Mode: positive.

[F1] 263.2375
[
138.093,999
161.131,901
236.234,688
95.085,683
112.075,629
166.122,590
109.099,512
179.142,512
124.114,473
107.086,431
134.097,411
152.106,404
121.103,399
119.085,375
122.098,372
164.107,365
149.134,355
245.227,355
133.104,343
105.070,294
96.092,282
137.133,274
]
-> Ion formula C18H31O+; adduct and structure open. Much of the strong signal is not assigned to this ion. Eluted at 10.7 min.

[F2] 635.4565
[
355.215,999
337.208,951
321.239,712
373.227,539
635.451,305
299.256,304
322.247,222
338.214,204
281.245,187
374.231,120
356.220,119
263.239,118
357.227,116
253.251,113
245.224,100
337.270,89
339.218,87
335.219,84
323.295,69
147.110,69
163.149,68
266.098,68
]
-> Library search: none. No confident formula. By mass alone: 163.149 C12H19+. Eluted at 10.7 min.

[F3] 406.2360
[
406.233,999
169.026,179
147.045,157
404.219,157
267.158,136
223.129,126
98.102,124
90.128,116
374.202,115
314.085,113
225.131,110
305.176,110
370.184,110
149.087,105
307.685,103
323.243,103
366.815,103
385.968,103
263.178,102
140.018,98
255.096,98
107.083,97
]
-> Ion formula C24H33NNaO3+; adduct and structure open. Another ion of the same compound would help confirm this. Eluted at 11.0 min.

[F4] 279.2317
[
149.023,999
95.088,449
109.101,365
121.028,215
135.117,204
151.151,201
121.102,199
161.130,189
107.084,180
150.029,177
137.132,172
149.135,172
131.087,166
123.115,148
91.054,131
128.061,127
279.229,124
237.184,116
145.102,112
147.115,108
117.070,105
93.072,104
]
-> Ion formula C18H31O2+; adduct and structure open. Much of the strong signal is not assigned to this ion. Eluted at 11.2 min.

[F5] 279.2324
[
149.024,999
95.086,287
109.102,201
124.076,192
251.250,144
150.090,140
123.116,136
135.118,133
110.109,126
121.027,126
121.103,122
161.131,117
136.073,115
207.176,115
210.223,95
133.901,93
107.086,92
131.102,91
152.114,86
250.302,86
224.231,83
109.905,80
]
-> Ion formula probably C18H31O2+. Eluted at 11.3 min.

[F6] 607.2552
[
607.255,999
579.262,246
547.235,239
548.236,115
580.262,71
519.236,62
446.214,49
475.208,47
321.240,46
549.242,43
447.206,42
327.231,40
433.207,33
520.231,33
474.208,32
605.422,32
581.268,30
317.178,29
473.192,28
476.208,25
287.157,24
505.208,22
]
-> Ion formula probably C35H35N4O6+. Eluted at 11.3 min.
Fragment ions: 287.157 C20H19N2+ | 446.214 C31H28NO2+ | 474.208 C32H28NO3+ | 475.208 C34H25N3+• | 476.208 C28H30NO6+ | 505.208 C27H29N4O6+ | 547.235 C33H31N4O4+ | 579.262 C34H35N4O5+ | 607.255 precursor

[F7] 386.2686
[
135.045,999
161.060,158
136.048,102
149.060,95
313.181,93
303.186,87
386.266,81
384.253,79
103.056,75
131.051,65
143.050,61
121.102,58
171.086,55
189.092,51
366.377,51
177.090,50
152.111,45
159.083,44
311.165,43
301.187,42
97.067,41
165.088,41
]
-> Ion formula probably C24H36NO3+. Class: Benzodioxoles. Eluted at 11.3 min.
Fragment ions: 121.102 C9H13+ | 135.045 C8H7O2+ | 143.050 C10H7O+ | 149.060 C9H9O2+ | 161.060 C10H9O2+ | 177.090 C11H13O2+ | 189.092 C12H13O2+ | 313.181 C20H25O3+ | 386.266 precursor

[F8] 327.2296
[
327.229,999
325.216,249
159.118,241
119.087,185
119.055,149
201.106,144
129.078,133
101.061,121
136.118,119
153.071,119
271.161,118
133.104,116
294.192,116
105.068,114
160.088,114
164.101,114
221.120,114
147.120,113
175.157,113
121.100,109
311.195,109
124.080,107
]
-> Ion formula probably C20H32NaO2+. Much of the strong signal is not assigned to this ion. Eluted at 11.3 min.

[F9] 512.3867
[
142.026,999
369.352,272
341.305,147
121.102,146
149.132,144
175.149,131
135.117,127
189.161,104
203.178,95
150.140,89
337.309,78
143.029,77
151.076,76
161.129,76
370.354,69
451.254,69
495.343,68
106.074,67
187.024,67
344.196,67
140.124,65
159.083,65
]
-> Ion formula probably C29H55NO4P+. Eluted at 11.3 min.
Fragment ions: 121.102 C9H13+ | 135.117 C10H15+ | 175.149 C13H19+ | 369.352 C27H45+

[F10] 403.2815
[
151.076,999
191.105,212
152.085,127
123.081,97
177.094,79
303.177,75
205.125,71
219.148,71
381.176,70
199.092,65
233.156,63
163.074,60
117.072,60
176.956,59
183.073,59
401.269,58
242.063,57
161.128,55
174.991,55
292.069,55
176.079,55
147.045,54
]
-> Ion formula probably C25H39O4+. A better scan would help confirm this. Eluted at 11.3 min.
Fragment ions: 123.081 C8H11O+ | 147.045 C9H7O2+ | 151.076 C9H11O2+ | 152.085 C9H12O2+• | 233.156 C15H21O2+

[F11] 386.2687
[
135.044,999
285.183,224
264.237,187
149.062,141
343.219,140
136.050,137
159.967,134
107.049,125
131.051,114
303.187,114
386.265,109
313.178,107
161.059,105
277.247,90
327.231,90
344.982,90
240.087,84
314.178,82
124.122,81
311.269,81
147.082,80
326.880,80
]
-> Ion formula probably C24H36NO3+. Eluted at 11.4 min.

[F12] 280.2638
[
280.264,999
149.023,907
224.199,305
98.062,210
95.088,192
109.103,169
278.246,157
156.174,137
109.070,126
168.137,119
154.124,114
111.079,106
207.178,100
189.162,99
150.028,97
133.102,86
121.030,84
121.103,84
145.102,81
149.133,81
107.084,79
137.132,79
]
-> Ion formula C18H34NO+; adduct and structure open. Eluted at 11.4 min.

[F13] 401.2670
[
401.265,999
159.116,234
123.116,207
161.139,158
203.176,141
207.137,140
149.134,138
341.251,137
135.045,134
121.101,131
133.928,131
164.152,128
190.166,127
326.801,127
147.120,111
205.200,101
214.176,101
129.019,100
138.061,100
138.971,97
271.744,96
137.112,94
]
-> Ion formula probably C23H38NaO4+. A better scan would help confirm this. Eluted at 11.5 min.

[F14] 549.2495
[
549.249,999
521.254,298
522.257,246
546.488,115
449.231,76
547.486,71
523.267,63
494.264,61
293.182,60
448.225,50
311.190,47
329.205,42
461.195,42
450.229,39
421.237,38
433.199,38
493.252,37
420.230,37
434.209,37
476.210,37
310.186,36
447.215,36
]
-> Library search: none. No confident formula. Mass differences fit CO to 521.254. Eluted at 11.5 min.

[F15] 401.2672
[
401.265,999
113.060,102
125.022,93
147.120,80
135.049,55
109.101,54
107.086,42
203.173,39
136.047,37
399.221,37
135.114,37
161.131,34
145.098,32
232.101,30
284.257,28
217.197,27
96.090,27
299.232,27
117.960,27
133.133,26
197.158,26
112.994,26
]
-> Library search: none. No confident formula. By mass alone: 133.133 C6H17N2O+, 109.101 C8H13+, 107.086 C8H11+. Eluted at 11.6 min.

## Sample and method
Source: Homo sapiens
MS platform: maXis
Study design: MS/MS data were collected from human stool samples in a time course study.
Method: maXis instrument, MS/MS
Material: stool
Project: Human Stool Study from Human Stool
MassIVE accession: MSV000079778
